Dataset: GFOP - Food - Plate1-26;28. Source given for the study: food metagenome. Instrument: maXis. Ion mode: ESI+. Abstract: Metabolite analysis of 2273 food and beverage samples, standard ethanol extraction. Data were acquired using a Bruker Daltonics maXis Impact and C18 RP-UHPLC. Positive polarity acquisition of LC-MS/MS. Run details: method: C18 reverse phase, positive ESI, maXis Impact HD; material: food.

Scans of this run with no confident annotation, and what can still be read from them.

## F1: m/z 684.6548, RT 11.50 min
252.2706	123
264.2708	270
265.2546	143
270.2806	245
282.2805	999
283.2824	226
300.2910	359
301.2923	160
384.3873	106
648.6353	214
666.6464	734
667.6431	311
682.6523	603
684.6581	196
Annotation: Composition C42H86NO5+; not identified further. This scan alone may not settle the call.

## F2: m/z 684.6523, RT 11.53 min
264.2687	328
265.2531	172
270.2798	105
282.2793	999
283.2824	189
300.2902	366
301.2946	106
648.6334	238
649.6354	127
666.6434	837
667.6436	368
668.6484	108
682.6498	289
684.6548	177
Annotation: A weak lead: Cer 42:0;O4, C42H85NO5, [M+H]+. Estimated probability 0.53.
Peaks:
684.6548 precursor
666.6434 C42H84NO4+ (H2O lost)
300.2902 C18H38NO2+
282.2793 C18H36NO+
270.2798 C17H36NO+
265.2531 C18H33O+
264.2687 C18H34N+

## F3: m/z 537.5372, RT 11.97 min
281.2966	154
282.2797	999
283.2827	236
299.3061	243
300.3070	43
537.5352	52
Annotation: Tentatively N-[2-(hexadecanoylamino)ethyl]hexadecanamide, CCCCCCCCCCCCCCCC(=O)NCCNC(=O)CCCCCCCCCCCCCCC or a related isomer (C34H68N2O2, [M+H]+). Estimated probability 0.68.
Chance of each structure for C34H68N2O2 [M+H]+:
N-[2-(hexadecanoylamino)ethyl]hexadecanamide, CCCCCCCCCCCCCCCC(=O)NCCNC(=O)CCCCCCCCCCCCCCC 0.68
not listed 0.32
Peaks:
537.5352 precursor
299.3061 C18H39N2O+
282.2797 C18H36NO+
281.2966 C18H37N2+

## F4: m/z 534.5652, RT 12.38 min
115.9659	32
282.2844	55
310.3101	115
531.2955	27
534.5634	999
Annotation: Ion formula probably C36H72NO+. This scan alone may not settle the call. Estimated probability 0.78.
Chance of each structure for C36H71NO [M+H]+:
N-octadecyloctadec-9-enamide, CCCCCCCCC=CCCCCCCCC(=O)NCCCCCCCCCCCCCCCCCC 0.16
N,1-dihexadecylcyclopropane-1-carboxamide, CCCCCCCCCCCCCCCCNC(=O)C1(CCCCCCCCCCCCCCCC)CC1 0.13
not listed 0.71
Peaks:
534.5634 precursor
310.3101 C20H40NO+

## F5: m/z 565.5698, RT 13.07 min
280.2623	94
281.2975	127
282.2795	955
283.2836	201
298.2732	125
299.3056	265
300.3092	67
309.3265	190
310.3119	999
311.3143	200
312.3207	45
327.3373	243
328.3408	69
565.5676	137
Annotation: Tentatively N-[2-(hexadecanoylamino)ethyl]octadecanamide, CCCCCCCCCCCCCCCCCC(=O)NCCNC(=O)CCCCCCCCCCCCCCC or a related isomer (C36H72N2O2, [M+H]+). Likely class: Fatty Acyls. Estimated probability 0.63.
Chance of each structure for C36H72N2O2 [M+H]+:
N-[2-(hexadecanoylamino)ethyl]octadecanamide, CCCCCCCCCCCCCCCCCC(=O)NCCNC(=O)CCCCCCCCCCCCCCC 0.63
not listed 0.37
Peaks:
565.5676 precursor
327.3373 C20H43N2O+
310.3119 C20H40NO+
309.3265 C20H41N2+
299.3056 C18H39N2O+
298.2732 C18H36NO2+
282.2795 C18H36NO+
280.2623 C18H34NO+

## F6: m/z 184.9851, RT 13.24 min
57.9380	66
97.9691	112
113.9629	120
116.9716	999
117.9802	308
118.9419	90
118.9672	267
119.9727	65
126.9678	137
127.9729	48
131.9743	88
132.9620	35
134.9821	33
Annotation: Likely inorganic or metal-containing ion. Estimated probability 0.80.

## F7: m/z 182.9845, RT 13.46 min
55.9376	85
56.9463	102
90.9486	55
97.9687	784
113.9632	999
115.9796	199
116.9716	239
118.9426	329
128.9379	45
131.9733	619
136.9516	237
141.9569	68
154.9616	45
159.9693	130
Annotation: Likely inorganic or metal-containing ion. Estimated probability 0.80.
